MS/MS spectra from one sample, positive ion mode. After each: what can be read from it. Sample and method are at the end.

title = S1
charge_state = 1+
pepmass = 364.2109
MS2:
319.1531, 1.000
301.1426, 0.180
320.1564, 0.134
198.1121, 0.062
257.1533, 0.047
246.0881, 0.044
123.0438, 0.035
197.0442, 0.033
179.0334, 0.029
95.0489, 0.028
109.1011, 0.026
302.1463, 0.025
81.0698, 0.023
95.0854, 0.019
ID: Ion formula probably C20H30NO5+. (p = 0.63). Observed at 5.6 min.
Assigned peaks: 319.1531 = C18H23O5+; 301.1426 = C18H21O4+; 257.1533 = C17H21O2+; 198.1121 = C10H16NO3+

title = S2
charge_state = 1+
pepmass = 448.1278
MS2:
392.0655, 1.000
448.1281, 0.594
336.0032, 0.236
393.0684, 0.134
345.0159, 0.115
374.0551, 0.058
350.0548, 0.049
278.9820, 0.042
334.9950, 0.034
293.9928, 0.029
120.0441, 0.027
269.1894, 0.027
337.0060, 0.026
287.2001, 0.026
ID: Reads as metal adduct ion. (p = 0.50). Observed at 5.6 min.

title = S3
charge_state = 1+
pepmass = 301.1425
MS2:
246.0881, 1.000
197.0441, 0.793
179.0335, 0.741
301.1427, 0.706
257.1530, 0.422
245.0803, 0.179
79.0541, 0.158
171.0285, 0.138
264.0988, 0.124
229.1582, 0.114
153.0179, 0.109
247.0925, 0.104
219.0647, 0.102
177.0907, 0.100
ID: Ion formula probably C18H21O4+. (p = 0.78). Observed at 5.7 min.
Assigned peaks: 301.1427 = C18H21O4+ (precursor); 257.1530 = C17H21O2+; 246.0881 = C14H14O4+•; 245.0803 = C14H13O4+; 229.1582 = C16H21O+; 219.0647 = C12H11O4+; 179.0335 = C9H7O4+; 177.0907 = C11H13O2+; 153.0179 = C7H5O4+; 79.0541 = C6H7+

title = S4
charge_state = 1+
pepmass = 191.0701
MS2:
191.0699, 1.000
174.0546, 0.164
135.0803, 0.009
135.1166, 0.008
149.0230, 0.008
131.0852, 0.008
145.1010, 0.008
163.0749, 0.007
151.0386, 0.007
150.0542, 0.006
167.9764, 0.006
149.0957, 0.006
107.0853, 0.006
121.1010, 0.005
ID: Ion formula probably C11H11O3+. This scan alone may not settle the call. Observed at 5.7 min.

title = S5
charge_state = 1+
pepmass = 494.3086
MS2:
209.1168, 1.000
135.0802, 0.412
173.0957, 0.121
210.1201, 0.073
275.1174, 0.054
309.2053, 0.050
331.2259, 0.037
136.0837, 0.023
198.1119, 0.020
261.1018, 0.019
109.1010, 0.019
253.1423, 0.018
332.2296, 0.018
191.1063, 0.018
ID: Likely CCCCOCCOCC(O)COc1ccc(C(C)(C)c2ccc(OCC(O)CO)cc2)cc1 (C27H40O7, [M+NH4]+). (p = 0.78). Observed at 5.7 min.
Assigned peaks: 309.2053 = C18H29O4+; 209.1168 = C12H17O3+; 173.0957 = C12H13O+; 135.0802 = C9H11O+
Chance of each structure for C27H40O7 [M+NH4]+: CCCCOCCOCC(O)COc1ccc(C(C)(C)c2ccc(OCC(O)CO)cc2)cc1 0.78; not listed 0.22

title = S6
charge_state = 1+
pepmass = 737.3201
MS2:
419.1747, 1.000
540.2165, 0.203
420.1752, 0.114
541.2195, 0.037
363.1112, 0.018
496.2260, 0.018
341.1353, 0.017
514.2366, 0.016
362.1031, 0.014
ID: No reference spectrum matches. Ranked ion formulas (unconfirmed): C38H49N4O9S+ (100% of fragment height). Observed at 5.7 min.

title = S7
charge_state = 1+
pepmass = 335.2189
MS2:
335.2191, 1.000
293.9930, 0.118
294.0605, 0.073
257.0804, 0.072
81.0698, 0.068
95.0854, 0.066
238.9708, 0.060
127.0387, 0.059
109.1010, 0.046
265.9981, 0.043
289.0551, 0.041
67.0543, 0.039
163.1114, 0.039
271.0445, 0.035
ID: C18H32NaO4+; most likely C18H32O4 as [M+Na]+. No structure assigned. Observed at 5.7 min.

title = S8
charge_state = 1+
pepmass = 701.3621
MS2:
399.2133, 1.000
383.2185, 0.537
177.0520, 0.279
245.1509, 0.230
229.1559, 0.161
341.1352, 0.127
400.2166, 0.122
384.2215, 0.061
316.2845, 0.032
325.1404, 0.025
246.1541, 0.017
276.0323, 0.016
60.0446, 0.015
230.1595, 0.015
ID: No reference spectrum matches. No formula scored well. Observed at 5.7 min.

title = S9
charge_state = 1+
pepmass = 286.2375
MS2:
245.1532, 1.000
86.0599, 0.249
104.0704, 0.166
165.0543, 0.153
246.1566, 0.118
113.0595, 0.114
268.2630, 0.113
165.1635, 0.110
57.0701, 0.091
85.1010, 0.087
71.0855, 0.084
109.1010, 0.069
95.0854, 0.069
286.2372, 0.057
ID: The ion is C16H32NO3+. This scan alone may not settle the call. Much of the strong signal is not assigned to this ion. Observed at 5.7 min.

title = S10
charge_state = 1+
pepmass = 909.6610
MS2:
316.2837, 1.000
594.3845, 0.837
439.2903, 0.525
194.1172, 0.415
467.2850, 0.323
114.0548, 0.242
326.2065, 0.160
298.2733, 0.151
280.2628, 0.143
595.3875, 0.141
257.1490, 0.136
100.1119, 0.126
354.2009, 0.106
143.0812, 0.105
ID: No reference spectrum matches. No formula scored well. By mass alone: 143.0812 C6H11N2O2+, 114.0548 C5H8NO2+, 100.1119 C6H14N+. Observed at 5.7 min.

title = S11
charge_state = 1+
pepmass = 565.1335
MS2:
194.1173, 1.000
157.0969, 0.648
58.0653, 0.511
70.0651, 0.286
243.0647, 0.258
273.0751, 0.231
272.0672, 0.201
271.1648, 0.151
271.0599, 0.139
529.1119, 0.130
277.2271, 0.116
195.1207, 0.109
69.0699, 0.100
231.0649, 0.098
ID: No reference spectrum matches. Ranked ion formulas (unconfirmed): C17H29N2O19+ (93% of fragment height). If right, neutral C17H28N2O19, [M+H]+. Assuming C17H29N2O19+: fragment formulas: 529.1119 C17H25N2O17+, 273.0751 C15H13O5+, 271.0599 C15H11O5+, 243.0647 C14H11O4+, 231.0649 C13H11O4+, 194.1173 C11H16NO2+, 157.0969 C7H13N2O2+, 70.0651 C4H8N+, 69.0699 C5H9+, 58.0653 C3H8N+. Neutral losses: 2 H2O to 529.1119. Observed at 5.7 min.

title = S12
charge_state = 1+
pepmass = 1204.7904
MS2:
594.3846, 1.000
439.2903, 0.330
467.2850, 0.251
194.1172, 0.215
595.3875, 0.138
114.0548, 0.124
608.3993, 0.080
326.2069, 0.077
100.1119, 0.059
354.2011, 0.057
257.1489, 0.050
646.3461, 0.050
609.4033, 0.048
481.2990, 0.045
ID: Ion formula probably C60H106N11O14+. This ion alone may not settle the call. Much of the strong signal is not assigned to this ion. Observed at 5.7 min.

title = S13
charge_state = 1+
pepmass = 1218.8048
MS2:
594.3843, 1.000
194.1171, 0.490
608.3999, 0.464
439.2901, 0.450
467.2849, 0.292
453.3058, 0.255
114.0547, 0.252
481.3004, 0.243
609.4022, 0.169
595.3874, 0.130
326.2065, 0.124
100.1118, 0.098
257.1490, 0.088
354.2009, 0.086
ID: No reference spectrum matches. No formula scored well. By mass alone: 114.0547 C5H8NO2+, 100.1118 C6H14N+. Observed at 5.8 min.

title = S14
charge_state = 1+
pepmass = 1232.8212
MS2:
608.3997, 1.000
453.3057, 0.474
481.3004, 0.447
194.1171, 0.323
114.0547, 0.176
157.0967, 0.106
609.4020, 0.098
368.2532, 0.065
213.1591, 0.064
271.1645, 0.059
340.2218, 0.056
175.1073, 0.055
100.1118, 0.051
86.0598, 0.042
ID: C62H110N11O14+; most likely C31H53N5O7 as [2M+NH4]+. No structure assigned. This ion alone may not settle the call. (p = 0.92). Observed at 5.8 min.
Assigned peaks: 368.2532 = C19H34N3O4+; 340.2218 = C17H30N3O4+; 271.1645 = C13H23N2O4+; 213.1591 = C11H21N2O2+; 194.1171 = C11H16NO2+; 175.1073 = C7H15N2O3+; 157.0967 = C7H13N2O2+; 114.0547 = C5H8NO2+; 100.1118 = C6H14N+; 86.0598 = C4H8NO+

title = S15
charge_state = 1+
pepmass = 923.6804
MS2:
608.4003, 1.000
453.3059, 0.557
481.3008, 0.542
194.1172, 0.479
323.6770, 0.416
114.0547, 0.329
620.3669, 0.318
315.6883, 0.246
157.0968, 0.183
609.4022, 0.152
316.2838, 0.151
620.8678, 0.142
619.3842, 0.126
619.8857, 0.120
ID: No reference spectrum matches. No formula scored well. By mass alone: 157.0968 C7H13N2O2+, 114.0547 C5H8NO2+. Observed at 5.8 min.

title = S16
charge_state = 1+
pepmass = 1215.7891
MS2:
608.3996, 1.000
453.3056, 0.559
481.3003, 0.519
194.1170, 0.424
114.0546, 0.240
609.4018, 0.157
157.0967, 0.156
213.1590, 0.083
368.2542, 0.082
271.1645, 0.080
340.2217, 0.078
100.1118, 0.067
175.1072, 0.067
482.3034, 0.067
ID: The ion is C62H107N10O14+. (p = 0.93). Observed at 5.8 min.
Assigned peaks: 340.2217 = C17H30N3O4+; 271.1645 = C13H23N2O4+; 213.1590 = C11H21N2O2+; 194.1170 = C11H16NO2+; 175.1072 = C7H15N2O3+; 157.0967 = C7H13N2O2+; 114.0546 = C5H8NO2+; 100.1118 = C6H14N+

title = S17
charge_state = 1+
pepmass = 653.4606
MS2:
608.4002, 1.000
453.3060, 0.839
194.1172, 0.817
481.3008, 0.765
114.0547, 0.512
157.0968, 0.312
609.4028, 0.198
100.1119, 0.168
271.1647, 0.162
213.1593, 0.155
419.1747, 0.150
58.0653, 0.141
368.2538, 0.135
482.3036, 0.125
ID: Ion formula probably C33H61N6O7+. (p = 0.55). Observed at 5.8 min.
Assigned peaks: 608.4002 = C31H54N5O7+; 481.3008 = C24H41N4O6+; 453.3060 = C23H41N4O5+; 368.2538 = C19H34N3O4+; 271.1647 = C13H23N2O4+; 213.1593 = C11H21N2O2+; 194.1172 = C11H16NO2+; 157.0968 = C7H13N2O2+; 114.0547 = C5H8NO2+; 100.1119 = C6H14N+; 58.0653 = C3H8N+

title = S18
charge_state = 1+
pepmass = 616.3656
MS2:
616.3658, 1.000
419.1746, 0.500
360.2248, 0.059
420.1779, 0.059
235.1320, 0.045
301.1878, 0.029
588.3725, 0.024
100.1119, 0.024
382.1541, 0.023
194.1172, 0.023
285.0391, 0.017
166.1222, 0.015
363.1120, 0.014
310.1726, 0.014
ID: C30H51N5NaO7+; most likely C30H51N5O7 as [M+Na]+. No structure assigned. Observed at 5.8 min.

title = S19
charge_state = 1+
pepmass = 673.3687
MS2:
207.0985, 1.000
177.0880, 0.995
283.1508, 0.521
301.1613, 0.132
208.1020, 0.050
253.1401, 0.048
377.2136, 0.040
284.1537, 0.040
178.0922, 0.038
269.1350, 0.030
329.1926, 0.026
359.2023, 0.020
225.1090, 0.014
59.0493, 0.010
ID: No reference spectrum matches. Ranked ion formulas (unconfirmed): C39H54NaO8+ (91% of fragment height). Observed at 5.8 min.

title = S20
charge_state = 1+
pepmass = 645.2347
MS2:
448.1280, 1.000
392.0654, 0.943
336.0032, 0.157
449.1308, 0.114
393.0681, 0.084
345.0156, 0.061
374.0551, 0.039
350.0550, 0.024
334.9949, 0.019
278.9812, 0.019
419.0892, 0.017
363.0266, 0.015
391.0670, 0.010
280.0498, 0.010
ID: Ion formula probably C33H39O13+. The selected precursor is its M+2 isotope peak. Observed at 5.8 min.

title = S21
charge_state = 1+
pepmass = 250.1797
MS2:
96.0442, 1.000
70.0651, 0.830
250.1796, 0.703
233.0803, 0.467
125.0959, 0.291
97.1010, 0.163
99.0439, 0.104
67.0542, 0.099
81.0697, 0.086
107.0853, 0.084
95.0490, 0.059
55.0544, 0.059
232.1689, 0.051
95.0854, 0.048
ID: C15H24NO2+; most likely C15H23NO2 as [M+H]+. No structure assigned. Class: Organooxygen compounds. (p = 0.74). Observed at 5.8 min.
Assigned peaks: 250.1796 = C15H24NO2+ (precursor); 232.1689 = C15H22NO+; 125.0959 = C8H13O+; 107.0853 = C8H11+; 99.0439 = C5H7O2+; 97.1010 = C7H13+; 96.0442 = C5H6NO+; 95.0854 = C7H11+; 95.0490 = C6H7O+; 81.0697 = C6H9+; 70.0651 = C4H8N+; 67.0542 = C5H7+; 55.0544 = C4H7+
Chance of each structure for C15H23NO2 [M+H]+: 1-(2,3-dihydro-1H-pyrrol-1-yl)-2-methyldec-8-ene-1,3-dione, CC=CCCCCC(=O)C(C)C(=O)N1C=CCC1 0.51; not listed 0.49

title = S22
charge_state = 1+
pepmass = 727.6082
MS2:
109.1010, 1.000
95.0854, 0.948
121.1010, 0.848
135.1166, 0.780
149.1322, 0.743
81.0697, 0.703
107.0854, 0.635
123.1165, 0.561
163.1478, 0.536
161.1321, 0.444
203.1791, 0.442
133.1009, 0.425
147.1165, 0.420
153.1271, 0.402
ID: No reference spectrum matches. Ranked ion formulas (unconfirmed): C43H83O8+ (100% of fragment height). By mass alone: 163.1478 C12H19+, 161.1321 C12H17+, 153.1271 C10H17O+, 149.1322 C11H17+, 147.1165 C11H15+, 135.1166 C10H15+, 133.1009 C10H13+, 123.1165 C9H15+, 121.1010 C9H13+, 109.1010 C8H13+, 107.0854 C8H11+, 95.0854 C7H11+, 81.0697 C6H9+. Observed at 5.9 min.

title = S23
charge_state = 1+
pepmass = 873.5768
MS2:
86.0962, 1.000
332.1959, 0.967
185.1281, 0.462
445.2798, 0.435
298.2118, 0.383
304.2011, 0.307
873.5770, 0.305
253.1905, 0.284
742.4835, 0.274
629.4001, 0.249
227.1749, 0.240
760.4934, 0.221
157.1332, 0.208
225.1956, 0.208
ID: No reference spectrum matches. No formula scored well. By mass alone: 157.1332 C8H17N2O+, 86.0962 C5H12N+. Commonly read as 86.0962 (leucine or isoleucine immonium), though other structures fit. Observed at 5.9 min.

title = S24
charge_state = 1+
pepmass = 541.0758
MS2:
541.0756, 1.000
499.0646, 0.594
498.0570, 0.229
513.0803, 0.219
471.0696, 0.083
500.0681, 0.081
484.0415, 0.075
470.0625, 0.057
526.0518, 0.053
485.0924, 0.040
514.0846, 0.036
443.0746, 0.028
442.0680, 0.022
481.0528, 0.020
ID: C29H17O11+; most likely C29H16O11 as [M+H]+. No structure assigned. (p = 0.81). Observed at 5.9 min.
Assigned peaks: 541.0756 = C29H17O11+ (precursor); 513.0803 = C28H17O10+; 499.0646 = C27H15O10+; 498.0570 = C27H14O10+•; 471.0696 = C26H15O9+; 443.0746 = C25H15O8+

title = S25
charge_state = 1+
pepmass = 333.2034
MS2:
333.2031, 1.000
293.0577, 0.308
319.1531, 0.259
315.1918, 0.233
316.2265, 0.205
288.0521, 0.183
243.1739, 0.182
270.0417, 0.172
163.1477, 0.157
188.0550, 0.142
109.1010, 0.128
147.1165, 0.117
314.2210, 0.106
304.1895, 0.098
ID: C18H30NaO4+; most likely C18H30O4 as [M+Na]+. No structure assigned. Observed at 5.9 min.

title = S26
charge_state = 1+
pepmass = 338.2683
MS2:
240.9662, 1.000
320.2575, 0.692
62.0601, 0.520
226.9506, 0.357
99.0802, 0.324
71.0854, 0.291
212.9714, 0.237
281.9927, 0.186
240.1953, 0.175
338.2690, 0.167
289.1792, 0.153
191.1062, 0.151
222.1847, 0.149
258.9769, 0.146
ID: The ion is C20H36NO3+. Much of the strong signal is not assigned to this ion. Observed at 5.9 min.

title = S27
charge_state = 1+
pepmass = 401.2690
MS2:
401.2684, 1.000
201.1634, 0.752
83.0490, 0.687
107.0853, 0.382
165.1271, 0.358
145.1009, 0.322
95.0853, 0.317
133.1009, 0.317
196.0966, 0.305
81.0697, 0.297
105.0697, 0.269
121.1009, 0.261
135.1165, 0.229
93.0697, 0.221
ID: C25H37O4+; most likely C25H36O4 as [M+H]+. No structure assigned. (p = 0.70). Observed at 5.9 min.
Assigned peaks: 401.2684 = C25H37O4+ (precursor); 201.1634 = C15H21+; 165.1271 = C11H17O+; 145.1009 = C11H13+; 135.1165 = C10H15+; 133.1009 = C10H13+; 121.1009 = C9H13+; 107.0853 = C8H11+; 105.0697 = C8H9+; 95.0853 = C7H11+; 93.0697 = C7H9+; 83.0490 = C5H7O+; 81.0697 = C6H9+

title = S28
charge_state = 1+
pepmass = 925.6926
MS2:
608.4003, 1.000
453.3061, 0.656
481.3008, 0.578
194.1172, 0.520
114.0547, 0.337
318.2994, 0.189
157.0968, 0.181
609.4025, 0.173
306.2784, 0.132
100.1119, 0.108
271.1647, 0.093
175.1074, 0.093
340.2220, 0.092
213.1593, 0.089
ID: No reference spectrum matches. No formula scored well. By mass alone: 157.0968 C7H13N2O2+, 114.0547 C5H8NO2+, 100.1119 C6H14N+. Observed at 6.0 min.

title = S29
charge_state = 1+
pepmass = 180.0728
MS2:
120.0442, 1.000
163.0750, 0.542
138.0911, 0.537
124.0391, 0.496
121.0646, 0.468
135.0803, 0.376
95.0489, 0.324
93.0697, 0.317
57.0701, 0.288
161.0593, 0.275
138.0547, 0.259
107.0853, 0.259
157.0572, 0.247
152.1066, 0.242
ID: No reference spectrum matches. No formula scored well. By mass alone: 107.0853 C8H11+, 57.0701 C4H9+. Observed at 6.0 min.

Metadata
MS platform: Q Exactive
Preparation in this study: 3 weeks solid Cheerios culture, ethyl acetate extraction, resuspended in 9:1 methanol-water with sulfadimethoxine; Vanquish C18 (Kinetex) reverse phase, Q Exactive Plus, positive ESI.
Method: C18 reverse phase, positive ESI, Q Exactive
Run type: pooled QC
Dataset: Chemical and Genetic Fungal Diversity
Repository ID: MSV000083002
